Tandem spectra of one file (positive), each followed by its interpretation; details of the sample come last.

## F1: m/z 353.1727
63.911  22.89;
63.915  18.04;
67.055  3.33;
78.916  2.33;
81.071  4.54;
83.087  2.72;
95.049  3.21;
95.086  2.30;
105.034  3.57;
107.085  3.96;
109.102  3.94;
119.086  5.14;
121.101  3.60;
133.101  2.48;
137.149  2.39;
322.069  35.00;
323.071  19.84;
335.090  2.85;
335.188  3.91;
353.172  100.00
Fragments with one fitting formula: 119.086 C9H11+, 109.102 C8H13+, 107.085 C8H11+, 95.086 C7H11+, 95.049 C6H7O+, 81.071 C6H9+, 67.055 C5H7+. RT 247 s.

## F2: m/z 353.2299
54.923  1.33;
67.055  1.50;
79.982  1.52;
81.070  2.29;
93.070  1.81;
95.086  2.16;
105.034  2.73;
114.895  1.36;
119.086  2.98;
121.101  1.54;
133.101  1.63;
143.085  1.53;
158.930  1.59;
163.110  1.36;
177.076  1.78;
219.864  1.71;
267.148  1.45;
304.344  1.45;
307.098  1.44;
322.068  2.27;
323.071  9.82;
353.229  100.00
Fragments with one fitting formula: 143.085 C11H11+, 133.101 C10H13+, 119.086 C9H11+, 95.086 C7H11+, 93.070 C7H9+, 81.070 C6H9+, 67.055 C5H7+. RT 247 s.

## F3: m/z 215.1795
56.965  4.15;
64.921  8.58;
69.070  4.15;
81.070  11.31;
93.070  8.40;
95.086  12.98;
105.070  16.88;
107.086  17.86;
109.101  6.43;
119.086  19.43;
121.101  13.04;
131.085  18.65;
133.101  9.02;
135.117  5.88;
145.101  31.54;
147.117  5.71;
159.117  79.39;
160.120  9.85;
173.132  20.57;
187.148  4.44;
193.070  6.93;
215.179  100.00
Fragments with one fitting formula: 173.132 C13H17+, 159.117 C12H15+, 147.117 C11H15+, 145.101 C11H13+, 135.117 C10H15+, 133.101 C10H13+, 131.085 C10H11+, 119.086 C9H11+, 109.101 C8H13+, 107.086 C8H11+, 105.070 C8H9+, 95.086 C7H11+, 93.070 C7H9+, 81.070 C6H9+, 69.070 C5H9+. RT 250 s.

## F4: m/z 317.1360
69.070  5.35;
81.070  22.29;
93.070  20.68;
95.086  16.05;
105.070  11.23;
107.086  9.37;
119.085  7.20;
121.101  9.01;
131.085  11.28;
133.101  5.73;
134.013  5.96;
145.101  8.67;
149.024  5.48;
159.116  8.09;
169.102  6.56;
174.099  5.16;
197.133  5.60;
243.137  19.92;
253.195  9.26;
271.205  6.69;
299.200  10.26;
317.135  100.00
Fragments with one fitting formula: 145.101 C11H13+, 133.101 C10H13+, 131.085 C10H11+, 119.085 C9H11+, 107.086 C8H11+, 105.070 C8H9+, 95.086 C7H11+, 93.070 C7H9+, 81.070 C6H9+, 69.070 C5H9+. RT 252 s.

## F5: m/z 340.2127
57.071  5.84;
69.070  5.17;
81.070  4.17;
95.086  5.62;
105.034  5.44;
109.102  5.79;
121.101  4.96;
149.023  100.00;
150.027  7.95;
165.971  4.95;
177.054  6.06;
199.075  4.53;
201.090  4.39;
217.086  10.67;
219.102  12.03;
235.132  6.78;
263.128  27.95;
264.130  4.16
Fragments with one fitting formula: 109.102 C8H13+, 95.086 C7H11+, 69.070 C5H9+, 57.071 C4H9+. RT 253 s.

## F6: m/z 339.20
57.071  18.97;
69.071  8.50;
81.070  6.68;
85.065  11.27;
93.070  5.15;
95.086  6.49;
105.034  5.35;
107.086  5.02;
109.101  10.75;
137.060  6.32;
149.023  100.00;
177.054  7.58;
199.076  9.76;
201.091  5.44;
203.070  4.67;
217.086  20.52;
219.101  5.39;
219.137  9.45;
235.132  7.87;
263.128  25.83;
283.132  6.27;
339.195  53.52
Fragments with one fitting formula: 109.101 C8H13+, 107.086 C8H11+, 95.086 C7H11+, 93.070 C7H9+, 85.065 C5H9O+, 81.070 C6H9+, 69.071 C5H9+, 57.071 C4H9+. RT 254 s.

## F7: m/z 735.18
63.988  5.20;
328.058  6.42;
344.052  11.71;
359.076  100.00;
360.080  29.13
Not annotated. RT 256 s.

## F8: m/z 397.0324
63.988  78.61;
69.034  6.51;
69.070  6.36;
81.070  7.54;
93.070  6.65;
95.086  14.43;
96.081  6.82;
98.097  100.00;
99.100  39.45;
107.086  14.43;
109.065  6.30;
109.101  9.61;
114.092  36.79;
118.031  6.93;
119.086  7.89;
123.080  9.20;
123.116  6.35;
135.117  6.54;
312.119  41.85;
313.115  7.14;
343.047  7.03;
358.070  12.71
Fragments with one fitting formula: 135.117 C10H15+, 123.116 C9H15+, 123.080 C8H11O+, 119.086 C9H11+, 114.092 C6H12NO+, 109.101 C8H13+, 109.065 C7H9O+, 107.086 C8H11+, 98.097 C6H12N+, 96.081 C6H10N+, 95.086 C7H11+, 93.070 C7H9+, 81.070 C6H9+, 69.070 C5H9+, 69.034 C4H5O+. RT 256 s.

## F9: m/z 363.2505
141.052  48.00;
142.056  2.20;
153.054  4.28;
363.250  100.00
No confident match or formula. RT 258 s.

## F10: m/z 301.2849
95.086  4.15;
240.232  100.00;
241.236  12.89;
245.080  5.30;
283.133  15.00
Not annotated. RT 260 s.

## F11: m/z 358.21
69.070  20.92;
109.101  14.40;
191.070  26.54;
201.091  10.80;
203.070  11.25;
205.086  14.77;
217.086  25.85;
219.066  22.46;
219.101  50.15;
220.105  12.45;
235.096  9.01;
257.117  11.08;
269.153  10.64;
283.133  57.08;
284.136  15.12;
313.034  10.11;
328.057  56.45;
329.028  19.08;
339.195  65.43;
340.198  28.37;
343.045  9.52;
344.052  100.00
Fragments with one fitting formula: 109.101 C8H13+, 69.070 C5H9+. RT 261 s.

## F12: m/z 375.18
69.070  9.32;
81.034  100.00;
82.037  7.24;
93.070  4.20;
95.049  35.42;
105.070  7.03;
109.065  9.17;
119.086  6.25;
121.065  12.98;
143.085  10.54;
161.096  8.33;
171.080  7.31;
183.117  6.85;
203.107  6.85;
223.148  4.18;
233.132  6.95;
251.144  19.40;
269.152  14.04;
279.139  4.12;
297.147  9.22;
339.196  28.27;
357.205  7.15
Fragments with one fitting formula: 143.085 C11H11+, 119.086 C9H11+, 109.065 C7H9O+, 105.070 C8H9+, 95.049 C6H7O+, 81.034 C5H5O+, 69.070 C5H9+. RT 262 s.

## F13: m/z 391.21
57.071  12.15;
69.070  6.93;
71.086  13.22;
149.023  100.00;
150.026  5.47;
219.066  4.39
Fragments with one fitting formula: 71.086 C5H11+, 69.070 C5H9+, 57.071 C4H9+. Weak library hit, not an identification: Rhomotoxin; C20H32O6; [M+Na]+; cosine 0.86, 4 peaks. RT 263 s.

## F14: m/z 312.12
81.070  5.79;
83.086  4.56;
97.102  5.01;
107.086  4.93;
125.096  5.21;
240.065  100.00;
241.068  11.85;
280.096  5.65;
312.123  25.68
Fragments with one fitting formula: 97.102 C7H13+, 81.070 C6H9+. RT 265 s.

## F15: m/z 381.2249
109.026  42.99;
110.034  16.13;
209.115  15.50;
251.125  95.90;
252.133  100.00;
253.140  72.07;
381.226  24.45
Unknown. RT 266 s.

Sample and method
Organism or sample type: Euphorbiaceae
Instrument: Q-Exactive Plus
Preparation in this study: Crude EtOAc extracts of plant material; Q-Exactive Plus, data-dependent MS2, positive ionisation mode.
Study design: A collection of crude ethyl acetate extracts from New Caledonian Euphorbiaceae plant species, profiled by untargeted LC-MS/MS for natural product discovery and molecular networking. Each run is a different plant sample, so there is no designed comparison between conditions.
Setting: New Caledonia
Method: Q-Exactive Plus, ddMS2, positive mode
Material: plant crude extract
Extract: ethyl acetate
Title: New Caledonian Euphorbiaceae part1
Accession: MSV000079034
